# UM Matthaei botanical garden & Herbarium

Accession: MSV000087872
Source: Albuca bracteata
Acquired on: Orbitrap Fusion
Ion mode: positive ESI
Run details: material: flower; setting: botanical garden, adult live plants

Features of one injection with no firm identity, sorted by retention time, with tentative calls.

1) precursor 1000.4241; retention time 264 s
strong (>30%): 334.222 [C16H32NO6+] 181.050 [C9H9O4+]
medium (5-30%): 316.212 [C16H30NO5+] 496.274 1000.420 [C56H62N3O14+ (precursor)] 334.259 [C17H36NO5+] 747.181 [C40H31N2O13+] 244.285 142.053 325.090 [C10H17N2O10+] 580.840
What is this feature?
Ion formula probably C56H62N3O14+. Another ion of the same compound would help confirm this.

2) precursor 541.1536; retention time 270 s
strong (>30%): 541.152 [C22H30NaO14+ (precursor)]
medium (5-30%): 329.084 [C12H18NaO9+] 479.153 [C21H28NaO11+ (loss of CH2O3)] 267.082
weak (<5%): 481.129 185.042 [C6H10NaO5+] 397.109 [C16H22NaO10+ (loss of C6H8O4)] 329.119 235.056 279.177 413.243 128.092 112.087 56.033
Annotation?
[M+Na]+ of C22H30O14; a weak lead is COC(=O)c1cc(OC)c(OC2OC(COC(=O)CC(C)(O)CC(=O)O)C(O)C(O)C2O)c(OC)c1 or something close to it. Another ion of the same compound would help confirm this.

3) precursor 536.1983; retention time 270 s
strong (>30%): 127.039 [C6H7O3+] 145.049 [C6H9O4+] 103.039 [C4H7O3+] 85.029 [C4H5O2+] 163.060 [C6H11O5+]
medium (5-30%): 97.029 [C5H5O2+] 213.076 [C10H13O5+] 271.081 [C12H15O7+] 109.029 [C6H5O2+] 187.060 [C8H11O5+] 99.044 [C5H7O2+] 289.091 [C12H17O8+]
Best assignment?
[M+NH4]+ of C22H30O14; a weak lead is COC(=O)c1cc(OC)c(OC2OC(COC(=O)CC(C)(O)CC(=O)O)C(O)C(O)C2O)c(OC)c1 or something close to it.
Chance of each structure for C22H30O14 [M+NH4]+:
  0.39 COC(=O)c1cc(OC)c(OC2OC(COC(=O)CC(C)(O)CC(=O)O)C(O)C(O)C2O)c(OC)c1
  0.61 something else

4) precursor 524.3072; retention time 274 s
strong (>30%): 362.253 [C18H36NO6+ (loss of C6H10O5)] 344.242 [C18H34NO5+ (loss of C6H12O6)] 326.232 [C18H32NO4+ (loss of C6H14O7)]
medium (5-30%): 146.045 [C5H8NO4+]
weak (<5%): 85.029 [C4H5O2+] 524.307 [C24H46NO11+ (precursor)]
Identity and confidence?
Likely formula C24H45NO11 ([M+H]+, ion C24H46NO11+). Likely class: Fatty Acyls.

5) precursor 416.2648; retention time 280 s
strong (>30%): 191.143 [C13H19O+] 133.101 [C10H13+] 137.096 [C9H13O+] 209.153 [C13H21O2+]
medium (5-30%): 149.132 [C11H17+] 398.430
weak (<5%): 152.995
Best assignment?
Likely formula C21H34O7 ([M+NH4]+, ion C21H38NO7+).

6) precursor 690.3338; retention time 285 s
strong (>30%): 492.244 [C22H38NO11+ (loss of C10H14O4)] 474.233 [C22H36NO10+] 456.222 [C22H34NO9+] 390.211 [C18H32NO8+] 146.045
medium (5-30%): 438.209 250.180 [C15H24NO2+] 690.333 [C32H52NO15+ (precursor)] 284.185 [C15H26NO4+] 372.202 [C18H30NO7+] 127.039 [C6H7O3+] 312.180 [C16H26NO5+] 330.191 [C16H28NO6+] 266.175 [C15H24NO3+] 181.086 [C10H13O3+] 276.160 [C16H22NO3+] 410.219 [C21H32NO7+] 428.227 [C21H34NO8+]
Which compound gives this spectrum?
Ion formula probably C32H52NO15+. This scan alone may not settle the call.

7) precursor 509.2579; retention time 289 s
strong (>30%): 429.299 [C27H41O4+ (loss of SO3)] 287.200 [C19H27O2+] 269.190 [C19H25O+]
medium (5-30%): 251.179 [C19H23+] 509.264 139.075 [C8H11O2+] 367.156 411.290 [C27H39O3+ (loss of H2O4S)] 113.060 [C6H9O2+]
weak (<5%): 347.260 [C22H35O3+ (loss of C5H6O4S)] 393.278 241.194 [C18H25+] 95.049 [C6H7O+]
Best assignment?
Likely formula C27H40O7S ([M+H]+, ion C27H41O7S+).
Chance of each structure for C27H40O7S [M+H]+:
  0.09 C=C1CCC2(OC1)OC1CC3C4CC=C5CC(O)CC(OS(=O)(=O)O)C5(C)C4CCC3(C)C1C2C (in silico)
  0.04 C=C1CCC2(OC1)OC1CC3C4CC=C5CC(OS(=O)(=O)O)CC(O)C5(C)C4CCC3(C)C1C2C (in silico)
  0.87 something else

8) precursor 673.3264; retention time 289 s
strong (>30%): 287.200 [C19H27O2+] 269.189 [C19H25O+] 431.315 [C27H43O4+] 367.157 [C19H27O5S+]
medium (5-30%): 251.179 [C19H23+] 115.076 [C6H11O2+] 85.029 [C4H5O2+] 167.107 [C10H15O2+] 593.370 [C33H53O9+ (loss of SO3)] 139.075 [C8H11O2+] 69.071 [C5H9+] 511.272 [C27H43O7S+ (loss of C6H10O5)] 109.065 [C7H9O+] 299.238 [C21H31O+] 281.227 [C21H29+] 395.295 [C27H39O2+] 127.039 [C6H7O3+] 145.050 [C6H9O4+]
Which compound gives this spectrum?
Likely formula C33H52O12S ([M+H]+, ion C33H53O12S+).

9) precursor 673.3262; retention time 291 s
strong (>30%): 287.200 [C19H27O2+] 269.189 [C19H25O+] 431.315 [C27H43O4+] 367.157 [C19H27O5S+]
medium (5-30%): 251.179 [C19H23+] 115.075 [C6H11O2+] 85.029 [C4H5O2+] 593.366 [C33H53O9+ (loss of SO3)] 167.106 [C10H15O2+] 511.271 [C27H43O7S+ (loss of C6H10O5)] 281.227 [C21H29+] 299.236 [C21H31O+] 69.070 [C5H9+] 139.075 [C8H11O2+] 413.304 [C27H41O3+] 395.294 [C27H39O2+] 127.039 [C6H7O3+] 109.065 [C7H9O+]
Which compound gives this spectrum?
Likely formula C33H52O12S ([M+H]+, ion C33H53O12S+).

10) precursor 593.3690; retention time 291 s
strong (>30%): 287.200 [C19H27O2+] 269.190 [C19H25O+]
medium (5-30%): 431.314 [C27H43O4+ (loss of C6H10O5)] 251.180 [C19H23+] 139.075 [C8H11O2+] 115.075 [C6H11O2+] 167.107 [C10H15O2+] 149.133 [C11H17+] 467.038
weak (<5%): 145.050 [C6H9O4+] 241.193 85.029 [C4H5O2+]
Annotation?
Likely formula C33H52O9 ([M+H]+, ion C33H53O9+). Likely class: Steroids and steroid derivatives.

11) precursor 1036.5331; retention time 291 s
strong (>30%): 429.299 [C27H41O4+] 839.441 [C43H67O16+ (loss of C6H15NO6)]
medium (5-30%): 707.400 [C38H59O12+] 411.289 [C27H39O3+] 85.029 [C4H5O2+] 561.340 181.122 [C11H17O2+] 229.160 393.275 211.147
weak (<5%): 117.877 1030.400 726.510 [C47H68NO5+] 400.386
What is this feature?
[M+NH4]+ of C49H78O22; a weak lead is C=C(CCC1(O)OC2CC3C4CC=C5CC(O)CC(OC6OCC(O)C(OC7OCC(O)C(O)C7O)C6OC6OC(C)C(O)C(O)C6O)C5(C)C4CCC3(C)C2C1C)COC1OC(CO)C(O)C(O)C1O or something close to it. Likely class: Steroids and steroid derivatives.

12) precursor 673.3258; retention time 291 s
strong (>30%): 287.200 [C19H27O2+] 269.190 [C19H25O+] 431.315 [C27H43O4+] 367.157 [C19H27O5S+] 251.179 [C19H23+]
medium (5-30%): 115.075 [C6H11O2+] 593.368 [C33H53O9+ (loss of SO3)] 85.029 [C4H5O2+] 511.273 [C27H43O7S+ (loss of C6H10O5)] 167.106 [C10H15O2+] 299.238 [C21H31O+] 69.070 [C5H9+] 109.065 [C7H9O+] 395.295 [C27H39O2+] 139.075 [C8H11O2+] 281.226 [C21H29+] 145.049 [C6H9O4+] 97.029 [C5H5O2+]
Annotation?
Likely formula C33H52O12S ([M+H]+, ion C33H53O12S+).

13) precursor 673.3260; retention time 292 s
strong (>30%): 287.200 [C19H27O2+] 269.190 [C19H25O+] 431.315 [C27H43O4+] 367.157 [C19H27O5S+] 251.179 [C19H23+]
medium (5-30%): 593.370 [C33H53O9+ (loss of SO3)] 115.076 [C6H11O2+] 85.029 [C4H5O2+] 167.106 [C10H15O2+] 281.226 [C21H29+] 299.236 [C21H31O+] 127.039 [C6H7O3+] 395.295 [C27H39O2+] 69.070 [C5H9+] 413.304 [C27H41O3+] 139.075 [C8H11O2+] 109.065 [C7H9O+] 97.029 [C5H5O2+]
Which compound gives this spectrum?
Likely formula C33H52O12S ([M+H]+, ion C33H53O12S+).

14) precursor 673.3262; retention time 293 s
strong (>30%): 287.200 [C19H27O2+] 269.189 [C19H25O+] 431.315 [C27H43O4+] 367.157 [C19H27O5S+]
medium (5-30%): 251.178 115.076 [C6H11O2+] 85.029 [C4H5O2+] 593.367 [C33H53O9+ (loss of SO3)] 167.107 [C10H15O2+] 69.071 [C5H9+] 281.227 [C21H29+] 139.075 [C8H11O2+] 109.065 [C7H9O+] 299.236 [C21H31O+] 145.050 [C6H9O4+] 395.297 157.101 [C12H13+]
weak (<5%): 97.029 [C5H5O2+]
What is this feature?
Likely formula C33H52O12S ([M+H]+, ion C33H53O12S+).

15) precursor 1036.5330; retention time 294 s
strong (>30%): 429.299 [C27H41O4+] 839.440 [C43H67O16+ (loss of C6H15NO6)]
medium (5-30%): 707.399 [C38H59O12+] 411.290 [C27H39O3+] 561.342 693.386 [C37H57O12+] 85.029 [C4H5O2+] 229.159 [C16H21O+]
weak (<5%): 393.280 [C27H37O2+]
Which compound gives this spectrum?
[M+NH4]+ of C49H78O22; a weak lead is C=C(CCC1(O)OC2CC3C4CC=C5CC(O)CC(OC6OCC(O)C(OC7OCC(O)C(O)C7O)C6OC6OC(C)C(O)C(O)C6O)C5(C)C4CCC3(C)C2C1C)COC1OC(CO)C(O)C(O)C1O or something close to it.

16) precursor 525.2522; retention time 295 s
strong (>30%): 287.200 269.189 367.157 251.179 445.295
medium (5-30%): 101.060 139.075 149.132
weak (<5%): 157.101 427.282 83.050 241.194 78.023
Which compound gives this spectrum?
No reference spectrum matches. Ranked ion formulas (unconfirmed): C27H41O8S+ (91% of fragment height). Top candidate: [M+H]+ of C27H40O8S. Assuming C27H41O8S+: peaks explained: 445.295 C27H41O5+, 367.157 C19H27O5S+, 287.200 C19H27O2+, 269.189 C19H25O+, 251.179 C19H23+, 241.194 C18H25+, 157.101 C12H13+, 149.132 C11H17+, 139.075 C8H11O2+, 101.060 C5H9O2+, 83.050 C5H7O+. Precursor loses SO3 to 445.295.

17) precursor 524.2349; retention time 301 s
strong (>30%): 145.049 [C6H9O4+] 141.018 [C6H5O4+] 85.029 [C4H5O2+] 151.111 [C10H15O+] 127.039 [C6H7O3+]
medium (5-30%): 163.060 [C6H11O5+] 159.029 [C6H7O5+] 123.117 [C9H15+] 344.279 326.270 97.029 [C5H5O2+] 327.143 [C16H23O7+ (loss of C6H15NO6)] 69.070 [C5H9+] 277.906 121.023 116.918 66.068
What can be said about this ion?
Likely formula C22H34O13 ([M+NH4]+, ion C22H38NO13+). This scan alone may not settle the call.

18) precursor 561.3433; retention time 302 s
strong (>30%): 269.190 [C19H25O+] 561.342 [C32H49O8+ (precursor)] 251.179 [C19H23+]
medium (5-30%): 73.029 [C3H5O2+] 287.201 [C19H27O2+] 419.245 [C24H35O6+ (loss of C8H14O2)] 383.223 [C24H31O4+ (loss of C8H18O4)] 371.995 148.834 393.279 [C27H37O2+ (loss of C5H12O6)] 64.025
What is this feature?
[M+H]+ of C32H48O8; a weak lead is C=C1CCC2(OC1)OC1CC3C4CC=C5CC(OC6OCC(O)C(O)C6O)CC(O)C5(C)C4CCC3(C)C1C2C or something close to it. Likely class: Steroids and steroid derivatives.
Chance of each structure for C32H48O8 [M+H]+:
  0.13 C=C1CCC2(OC1)OC1CC3C4CC=C5CC(O)CC(OC6OCC(O)C(O)C6O)C5(C)C4CCC3(C)C1C2C
  0.12 C=C1CCC2(OC1)OC1CC3C4CC=C5CC(OC6OCC(O)C(O)C6O)CC(O)C5(C)C4CCC3(C)C1C2C
  0.75 something else

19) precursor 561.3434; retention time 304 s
strong (>30%): 269.189 [C19H25O+] 561.342 [C32H49O8+ (precursor)] 251.179 [C19H23+]
medium (5-30%): 419.240 287.201 [C19H27O2+] 73.029 [C3H5O2+] 401.233 [C24H33O5+ (loss of C8H16O3)] 157.100 145.100 [C11H13+]
weak (<5%): 469.294 [C29H41O5+ (loss of C3H8O3)] 131.086 [C10H11+] 181.850 515.609 169.101 [C13H13+] 389.104
Best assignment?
[M+H]+ of C32H48O8; a weak lead is C=C1CCC2(OC1)OC1CC3C4CC=C5CC(OC6OCC(O)C(O)C6O)CC(O)C5(C)C4CCC3(C)C1C2C or something close to it. Likely class: Steroids and steroid derivatives.
Chance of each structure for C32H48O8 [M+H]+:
  0.13 C=C1CCC2(OC1)OC1CC3C4CC=C5CC(O)CC(OC6OCC(O)C(O)C6O)C5(C)C4CCC3(C)C1C2C
  0.12 C=C1CCC2(OC1)OC1CC3C4CC=C5CC(OC6OCC(O)C(O)C6O)CC(O)C5(C)C4CCC3(C)C1C2C
  0.75 something else

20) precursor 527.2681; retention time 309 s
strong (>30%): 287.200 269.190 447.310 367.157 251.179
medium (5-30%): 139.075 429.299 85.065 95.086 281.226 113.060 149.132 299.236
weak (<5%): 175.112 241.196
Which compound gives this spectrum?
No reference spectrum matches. Ranked ion formulas (unconfirmed): C27H43O8S+ (92% of fragment height). Precursor loses SO3 to 447.310. By mass alone: 149.132 C11H17+, 95.086 C7H11+, 85.065 C5H9O+.

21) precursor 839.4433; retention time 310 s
strong (>30%): 269.190 [C19H25O+] 85.029 [C4H5O2+] 251.179 [C19H23+] 287.200 [C19H27O2+] 839.443 [C43H67O16+ (precursor)] 129.055 [C6H9O3+]
medium (5-30%): 71.050 [C4H7O+] 115.039 [C5H7O3+] 97.029 [C5H5O2+] 73.029 [C3H5O2+] 225.075 [C11H13O5+] 147.065 [C6H11O4+] 419.242 [C24H35O6+] 113.060 [C6H9O2+] 401.232 [C24H33O5+] 175.112 [C12H15O+] 243.087 [C11H15O6+] 185.132 [C14H17+]
Best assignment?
Likely formula C43H66O16 ([M+H]+, ion C43H67O16+). Likely class: Steroids and steroid derivatives.

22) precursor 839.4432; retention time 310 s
strong (>30%): 269.189 [C19H25O+] 85.029 [C4H5O2+] 251.179 [C19H23+] 287.200 [C19H27O2+] 129.054 [C6H9O3+] 839.442 [C43H67O16+ (precursor)]
medium (5-30%): 71.050 [C4H7O+] 97.029 [C5H5O2+] 225.076 [C11H13O5+] 115.039 [C5H7O3+] 73.029 [C3H5O2+] 111.044 [C6H7O2+] 746.949 393.275 147.065 [C6H11O4+] 567.431 232.786 411.292
Best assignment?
Likely formula C43H66O16 ([M+H]+, ion C43H67O16+). Likely class: Steroids and steroid derivatives.

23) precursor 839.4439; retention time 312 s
strong (>30%): 269.190 [C19H25O+] 85.029 [C4H5O2+] 251.179 [C19H23+] 287.200 [C19H27O2+]
medium (5-30%): 129.054 [C6H9O3+] 115.039 [C5H7O3+] 839.445 [C43H67O16+ (precursor)] 71.050 [C4H7O+] 97.029 [C5H5O2+] 225.076 [C11H13O5+] 73.029 [C3H5O2+] 411.291 [C27H39O3+] 419.243 [C24H35O6+] 147.065 [C6H11O4+] 209.134 [C16H17+] 113.060 [C6H9O2+] 139.076 [C8H11O2+] 279.107 [C11H19O8+]
Best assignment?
[M+H]+ of C43H66O16; a weak lead is C=C1CCC2(OC1)OC1CC3C4CC=C5CC(O)CC(OC6OCC(O)C(OC7OCC(O)C(O)C7O)C6OC6OC(C)C(O)C(O)C6O)C5(C)C4CCC3(C)C1C2C or something close to it. Likely class: Steroids and steroid derivatives.

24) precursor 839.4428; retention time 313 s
strong (>30%): 269.190 [C19H25O+] 85.029 [C4H5O2+] 251.179 [C19H23+] 287.200 [C19H27O2+] 129.055 [C6H9O3+]
medium (5-30%): 839.443 [C43H67O16+ (precursor)] 71.050 [C4H7O+] 115.039 [C5H7O3+] 97.029 [C5H5O2+] 73.029 [C3H5O2+] 225.075 [C11H13O5+] 147.065 [C6H11O4+] 113.060 [C6H9O2+] 393.278 [C27H37O2+] 243.087 [C11H15O6+] 131.086 [C10H11+] 157.102 [C12H13+] 411.290 [C27H39O3+]
Which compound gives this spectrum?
Likely formula C43H66O16 ([M+H]+, ion C43H67O16+). Likely class: Steroids and steroid derivatives.

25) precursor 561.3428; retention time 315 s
strong (>30%): 269.189 [C19H25O+] 561.342 [C32H49O8+ (precursor)] 251.179 [C19H23+]
medium (5-30%): 287.200 [C19H27O2+] 419.245 [C24H35O6+ (loss of C8H14O2)] 73.029 [C3H5O2+] 294.113 101.075 401.233 [C24H33O5+ (loss of C8H16O3)] 133.102 [C10H13+]
What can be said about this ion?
[M+H]+ of C32H48O8; a weak lead is C=C1CCC2(OC1)OC1CC3C4CC=C5CC(OC6OCC(O)C(O)C6O)CC(O)C5(C)C4CCC3(C)C1C2C or something close to it.
Chance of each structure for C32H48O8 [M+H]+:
  0.13 C=C1CCC2(OC1)OC1CC3C4CC=C5CC(O)CC(OC6OCC(O)C(O)C6O)C5(C)C4CCC3(C)C1C2C
  0.12 C=C1CCC2(OC1)OC1CC3C4CC=C5CC(OC6OCC(O)C(O)C6O)CC(O)C5(C)C4CCC3(C)C1C2C
  0.75 something else
